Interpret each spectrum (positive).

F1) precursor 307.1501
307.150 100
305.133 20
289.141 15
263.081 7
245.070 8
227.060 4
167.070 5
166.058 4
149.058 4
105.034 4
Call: Tentative composition C15H24NaO5+. This scan alone may not settle the call. RT 3.5 min.

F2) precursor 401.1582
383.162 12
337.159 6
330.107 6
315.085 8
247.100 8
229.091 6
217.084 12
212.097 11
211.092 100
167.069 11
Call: Tentative composition C22H25O7+. Much of the strong signal is not assigned to this ion. RT 3.5 min.

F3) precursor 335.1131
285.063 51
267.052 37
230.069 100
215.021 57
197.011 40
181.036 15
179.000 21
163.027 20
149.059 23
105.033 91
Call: Likely metal adduct ion. Confidence 0.52. RT 3.7 min.

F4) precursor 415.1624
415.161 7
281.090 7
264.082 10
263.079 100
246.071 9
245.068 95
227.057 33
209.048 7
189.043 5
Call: Tentative composition C19H27O10+. May be an in-source fragment. RT 3.5 min.

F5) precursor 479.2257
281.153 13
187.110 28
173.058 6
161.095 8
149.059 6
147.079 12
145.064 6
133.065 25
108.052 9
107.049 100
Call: [M+H]+ of C25H34O9; a weak lead is OCC1OC(OC(CCc2ccc(O)cc2)CC(O)CCc2ccc(O)cc2)C(O)C(O)C1O or something close to it. Confidence 0.51. RT 3.6 min.
Structure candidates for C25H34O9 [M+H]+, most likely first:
- OCC1OC(OC(CCc2ccc(O)cc2)CC(O)CCc2ccc(O)cc2)C(O)C(O)C1O (0.24)
- something else (0.76)

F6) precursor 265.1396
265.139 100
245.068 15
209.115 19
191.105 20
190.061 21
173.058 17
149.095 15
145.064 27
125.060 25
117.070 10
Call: C13H22NaO4+; most likely C13H22O4 as [M+Na]+. No structure assigned. Confidence 0.88. RT 3.6 min.

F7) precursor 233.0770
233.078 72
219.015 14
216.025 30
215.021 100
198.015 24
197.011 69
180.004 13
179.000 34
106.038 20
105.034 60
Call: Composition C11H14NaO4+; not identified further. Another ion of the same compound would help confirm this. Much of the strong signal is not assigned to this ion. RT 3.7 min.

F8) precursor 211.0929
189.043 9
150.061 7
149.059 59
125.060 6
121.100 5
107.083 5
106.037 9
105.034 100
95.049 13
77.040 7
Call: [M+Na]+ of C9H16O4; best candidate, uncertain: Azelaic acid, O=C(O)CCCCCCCC(=O)O. Another ion of the same compound would help confirm this. Confidence 0.60. RT 3.5 min.

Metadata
Source: Homo sapiens
Acquired on: maXis
Preparation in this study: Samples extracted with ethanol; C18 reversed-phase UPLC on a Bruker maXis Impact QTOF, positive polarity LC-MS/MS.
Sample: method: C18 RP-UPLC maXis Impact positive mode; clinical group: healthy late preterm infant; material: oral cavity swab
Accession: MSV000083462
